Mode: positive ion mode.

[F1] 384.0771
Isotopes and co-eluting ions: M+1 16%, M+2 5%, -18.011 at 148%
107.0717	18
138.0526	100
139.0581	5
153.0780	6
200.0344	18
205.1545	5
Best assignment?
Tentatively Pantoprazole, COc1ccnc(CS(=O)c2nc3cc(OC(F)F)ccc3[nH]2)c1OC (C16H15F2N3O4S, [M+H]+). Much of the strong signal is not assigned to this ion. Observed at 7.5 min. CE 28.

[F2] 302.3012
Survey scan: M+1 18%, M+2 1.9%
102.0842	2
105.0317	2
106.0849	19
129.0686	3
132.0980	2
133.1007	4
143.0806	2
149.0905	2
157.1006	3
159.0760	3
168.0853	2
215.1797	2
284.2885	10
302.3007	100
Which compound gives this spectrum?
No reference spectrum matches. Formula: undetermined. Observed at 7.5 min. CE 22.

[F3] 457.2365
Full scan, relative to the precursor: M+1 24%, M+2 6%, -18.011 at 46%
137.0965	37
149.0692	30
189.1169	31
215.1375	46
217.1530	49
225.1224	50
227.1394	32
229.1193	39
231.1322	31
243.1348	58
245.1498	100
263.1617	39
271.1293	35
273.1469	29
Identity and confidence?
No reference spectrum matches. Formula: undetermined. Observed at 7.5 min. CE 34.

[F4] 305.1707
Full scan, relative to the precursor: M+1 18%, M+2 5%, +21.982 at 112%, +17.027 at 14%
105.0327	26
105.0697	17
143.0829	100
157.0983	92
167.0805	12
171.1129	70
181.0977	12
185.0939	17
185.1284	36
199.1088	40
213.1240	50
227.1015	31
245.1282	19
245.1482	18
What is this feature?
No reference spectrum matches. Formula: undetermined. Fragments with one fitting formula: 105.0697 C8H9+. Observed at 7.5 min. CE 22.

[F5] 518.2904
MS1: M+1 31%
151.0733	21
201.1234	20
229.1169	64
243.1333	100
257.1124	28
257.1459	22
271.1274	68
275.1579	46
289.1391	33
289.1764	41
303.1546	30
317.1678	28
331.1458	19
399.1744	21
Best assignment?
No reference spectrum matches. Formula: undetermined. Observed at 7.5 min. CE 39.

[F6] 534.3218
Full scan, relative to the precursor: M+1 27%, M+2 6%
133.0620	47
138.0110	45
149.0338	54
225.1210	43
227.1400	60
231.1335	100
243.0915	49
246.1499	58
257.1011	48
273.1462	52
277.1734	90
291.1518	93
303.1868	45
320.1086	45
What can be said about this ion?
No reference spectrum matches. Formula: undetermined. Observed at 7.5 min. CE 40.

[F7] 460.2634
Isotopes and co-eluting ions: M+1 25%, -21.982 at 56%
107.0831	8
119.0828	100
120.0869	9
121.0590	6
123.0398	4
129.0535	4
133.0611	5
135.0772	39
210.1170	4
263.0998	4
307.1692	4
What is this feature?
Tentative composition C26H38NO6+. This scan alone may not settle the call. Much of the strong signal is not assigned to this ion. Observed at 7.5 min. CE 34.

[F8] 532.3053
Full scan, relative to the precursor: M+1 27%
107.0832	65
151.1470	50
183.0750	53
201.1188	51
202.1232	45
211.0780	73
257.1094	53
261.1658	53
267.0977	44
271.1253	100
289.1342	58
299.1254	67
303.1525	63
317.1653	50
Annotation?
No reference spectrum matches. Formula: undetermined. Fragments with one fitting formula: 151.1470 C11H19+. Observed at 7.6 min. CE 40.

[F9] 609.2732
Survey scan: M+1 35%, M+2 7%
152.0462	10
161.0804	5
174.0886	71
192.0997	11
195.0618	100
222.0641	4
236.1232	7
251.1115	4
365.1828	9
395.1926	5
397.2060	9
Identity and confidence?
Ion formula C33H41N2O9+; adduct and structure open. This scan alone may not settle the call. Observed at 7.6 min. CE 46.

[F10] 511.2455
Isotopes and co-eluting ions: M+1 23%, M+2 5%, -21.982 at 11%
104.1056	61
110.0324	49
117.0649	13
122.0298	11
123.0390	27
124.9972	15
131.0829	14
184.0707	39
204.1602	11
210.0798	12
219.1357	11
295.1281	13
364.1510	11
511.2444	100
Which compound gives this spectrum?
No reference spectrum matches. Formula: undetermined. Fragments with one fitting formula: 117.0649 C4H9N2O2+, 104.1056 C5H14NO+. Possible markers: 104.1056 (choline). Observed at 7.6 min. CE 38.

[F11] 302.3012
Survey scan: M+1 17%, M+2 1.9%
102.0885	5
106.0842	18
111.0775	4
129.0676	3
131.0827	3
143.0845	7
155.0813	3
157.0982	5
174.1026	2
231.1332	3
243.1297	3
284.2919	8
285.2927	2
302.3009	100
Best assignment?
Ion formula C18H40NO2+; adduct and structure open. This scan alone may not settle the call. Observed at 7.7 min. CE 22.

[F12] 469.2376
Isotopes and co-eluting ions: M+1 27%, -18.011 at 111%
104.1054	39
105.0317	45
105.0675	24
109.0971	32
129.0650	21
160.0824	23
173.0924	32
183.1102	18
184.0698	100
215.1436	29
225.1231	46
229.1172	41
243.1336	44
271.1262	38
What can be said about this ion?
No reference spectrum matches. Formula: undetermined. Fragments with one fitting formula: 104.1054 C5H14NO+. Possible markers: 104.1054 (choline). Observed at 7.7 min. CE 35.

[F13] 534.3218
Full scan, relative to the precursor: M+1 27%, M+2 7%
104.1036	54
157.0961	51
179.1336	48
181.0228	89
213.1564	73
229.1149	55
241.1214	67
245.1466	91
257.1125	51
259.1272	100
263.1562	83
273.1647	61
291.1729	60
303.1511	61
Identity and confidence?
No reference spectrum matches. Formula: undetermined. Observed at 7.7 min. CE 40.

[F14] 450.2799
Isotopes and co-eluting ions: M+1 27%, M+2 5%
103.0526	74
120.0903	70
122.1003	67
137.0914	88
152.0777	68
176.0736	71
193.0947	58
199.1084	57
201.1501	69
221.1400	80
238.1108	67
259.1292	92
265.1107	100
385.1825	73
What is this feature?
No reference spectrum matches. Formula: undetermined. Fragments with one fitting formula: 103.0526 C8H7+. Observed at 7.7 min. CE 34.

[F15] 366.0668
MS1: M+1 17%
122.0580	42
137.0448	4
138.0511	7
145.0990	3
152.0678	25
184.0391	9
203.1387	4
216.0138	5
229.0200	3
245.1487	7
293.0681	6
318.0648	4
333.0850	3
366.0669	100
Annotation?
Ion formula C16H14F2N3O3S+; adduct and structure open. This scan alone may not settle the call. Observed at 7.7 min. CE 27.

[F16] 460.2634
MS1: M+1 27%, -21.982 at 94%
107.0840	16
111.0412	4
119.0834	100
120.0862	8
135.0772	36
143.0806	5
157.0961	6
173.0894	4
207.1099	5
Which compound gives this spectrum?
Ion formula C26H38NO6+; adduct and structure open. This scan alone may not settle the call. Much of the strong signal is not assigned to this ion. Observed at 7.7 min. CE 34.

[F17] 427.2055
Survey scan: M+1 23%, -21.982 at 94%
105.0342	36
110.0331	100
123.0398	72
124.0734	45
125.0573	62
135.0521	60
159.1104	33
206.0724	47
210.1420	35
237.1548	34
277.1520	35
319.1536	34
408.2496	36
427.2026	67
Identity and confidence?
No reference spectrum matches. Formula: undetermined. Fragments with one fitting formula: 110.0331 C4H4N3O+. Observed at 7.7 min. CE 32.

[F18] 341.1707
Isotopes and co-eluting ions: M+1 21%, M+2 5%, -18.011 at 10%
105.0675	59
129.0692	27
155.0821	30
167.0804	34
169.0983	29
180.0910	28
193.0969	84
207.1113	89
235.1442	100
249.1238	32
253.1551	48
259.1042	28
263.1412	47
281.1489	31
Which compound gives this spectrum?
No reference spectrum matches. Formula: undetermined. Losses from the precursor: C2H4O2 to 281.1489. Fragments with one fitting formula: 129.0692 C10H9+. Observed at 7.8 min. CE 25.

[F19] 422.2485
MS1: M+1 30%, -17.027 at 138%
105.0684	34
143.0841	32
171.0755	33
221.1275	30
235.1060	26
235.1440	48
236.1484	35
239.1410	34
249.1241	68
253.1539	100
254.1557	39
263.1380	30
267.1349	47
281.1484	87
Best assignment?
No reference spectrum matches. Formula: undetermined. Fragments with one fitting formula: 143.0841 C11H11+, 105.0684 C8H9+. Observed at 7.8 min. CE 31.

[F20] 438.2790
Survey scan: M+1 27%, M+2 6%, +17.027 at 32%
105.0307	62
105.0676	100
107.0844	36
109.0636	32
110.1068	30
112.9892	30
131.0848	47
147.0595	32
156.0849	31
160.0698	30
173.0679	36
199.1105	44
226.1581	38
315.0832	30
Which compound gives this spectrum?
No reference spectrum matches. Formula: undetermined. Fragments with one fitting formula: 131.0848 C10H11+, 107.0844 C8H11+. Observed at 7.8 min. CE 32.6.

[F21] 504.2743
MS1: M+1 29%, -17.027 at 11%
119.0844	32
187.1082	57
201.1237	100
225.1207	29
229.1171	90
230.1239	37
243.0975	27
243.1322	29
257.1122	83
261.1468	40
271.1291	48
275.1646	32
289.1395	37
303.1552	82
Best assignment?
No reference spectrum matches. Formula: undetermined. Fragments with one fitting formula: 119.0844 C9H11+. Observed at 7.8 min. CE 38.

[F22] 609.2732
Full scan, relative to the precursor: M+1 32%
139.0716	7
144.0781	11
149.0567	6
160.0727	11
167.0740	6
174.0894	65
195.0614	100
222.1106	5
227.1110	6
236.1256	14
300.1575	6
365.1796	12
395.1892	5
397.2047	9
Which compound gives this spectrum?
Ion formula C33H41N2O9+; adduct and structure open. This scan alone may not settle the call. Observed at 7.8 min. CE 46.

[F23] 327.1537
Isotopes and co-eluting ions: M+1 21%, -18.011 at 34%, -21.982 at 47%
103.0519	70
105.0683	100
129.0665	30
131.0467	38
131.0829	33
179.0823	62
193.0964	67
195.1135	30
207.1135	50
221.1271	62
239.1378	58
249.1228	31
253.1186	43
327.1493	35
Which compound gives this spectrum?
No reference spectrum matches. Formula: undetermined. Losses from the precursor: C5H8O4 to 195.1135. Fragments with one fitting formula: 105.0683 C8H9+. Observed at 7.8 min. CE 24.

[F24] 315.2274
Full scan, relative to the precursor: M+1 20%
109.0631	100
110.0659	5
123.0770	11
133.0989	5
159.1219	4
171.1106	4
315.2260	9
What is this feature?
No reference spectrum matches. Ranked ion formulas (unconfirmed): C19H32NaO2+ 0.38; C16H31N2O4+ 0.13. Observed at 7.8 min. CE 23.

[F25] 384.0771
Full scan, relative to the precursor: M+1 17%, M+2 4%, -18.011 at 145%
107.0704	9
138.0531	100	C7H8NO2+
139.0561	5
151.0721	5
152.0667	8
153.0750	6
189.1255	12
200.0340	23	C8H7FNO4+
Annotation?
[M+H]+ of C16H15F2N3O4S; a weak lead is COc1ccnc(CS(=O)c2nc3ccc(C(O)(F)F)cc3[nH]2)c1OC or something close to it. Confidence 0.52. Observed at 7.8 min. CE 28.
Structure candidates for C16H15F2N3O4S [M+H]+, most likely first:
Pantoprazole, COc1ccnc(CS(=O)c2nc3cc(OC(F)F)ccc3[nH]2)c1OC, p=30%
COc1ccnc(CS(=O)c2nc3ccc(C(O)(F)F)cc3[nH]2)c1OC, p=5%
COc1ccnc(CS(=O)n2cnc3cc(OC(F)F)ccc32)c1OC, p=4%
other, p=61%

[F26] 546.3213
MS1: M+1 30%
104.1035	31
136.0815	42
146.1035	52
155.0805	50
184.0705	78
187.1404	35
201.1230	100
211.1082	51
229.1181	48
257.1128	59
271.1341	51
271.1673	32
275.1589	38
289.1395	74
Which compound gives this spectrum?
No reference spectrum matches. Formula: undetermined. Observed at 7.9 min. CE 41.

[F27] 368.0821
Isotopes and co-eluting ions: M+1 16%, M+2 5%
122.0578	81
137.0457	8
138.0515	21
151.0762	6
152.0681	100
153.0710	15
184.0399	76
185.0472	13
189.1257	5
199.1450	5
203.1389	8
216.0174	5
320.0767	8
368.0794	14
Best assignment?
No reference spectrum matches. Formula: undetermined. Observed at 7.9 min. CE 27.

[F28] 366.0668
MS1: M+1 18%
110.0559	5
122.0578	36
135.1139	4
138.0516	7
152.0686	41	C8H10NO2+
182.0227	5
184.0421	7
229.0252	4
293.0706	5	C14H11F2N2O3+
307.0815	5
318.0638	8
336.0205	9	C14H8F2N3O3S+
351.0394	3
366.0667	100	C16H14F2N3O3S+ (precursor)
Identity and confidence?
Ion formula C16H14F2N3O3S+; adduct and structure open. Likely class: Benzimidazoles. Confidence 0.95. Observed at 7.9 min. CE 27.
Structure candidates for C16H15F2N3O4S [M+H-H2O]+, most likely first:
Pantoprazole, COc1ccnc(CS(=O)c2nc3cc(OC(F)F)ccc3[nH]2)c1OC, p=30%
other, p=70%

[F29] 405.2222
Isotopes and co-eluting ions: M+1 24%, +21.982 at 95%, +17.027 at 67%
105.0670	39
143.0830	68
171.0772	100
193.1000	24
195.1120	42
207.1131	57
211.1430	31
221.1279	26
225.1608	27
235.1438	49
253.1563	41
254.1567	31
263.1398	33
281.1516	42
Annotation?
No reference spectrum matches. Formula: undetermined. Losses from the precursor: C6H12O6 to 225.1608. Observed at 7.9 min. CE 30.

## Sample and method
Sample origin: Homo sapiens
Acquired on: Agilent 6550 QTOF
Material: follicular fluid
Clinical group: unexplained infertility
Method: RPLC positive mode
This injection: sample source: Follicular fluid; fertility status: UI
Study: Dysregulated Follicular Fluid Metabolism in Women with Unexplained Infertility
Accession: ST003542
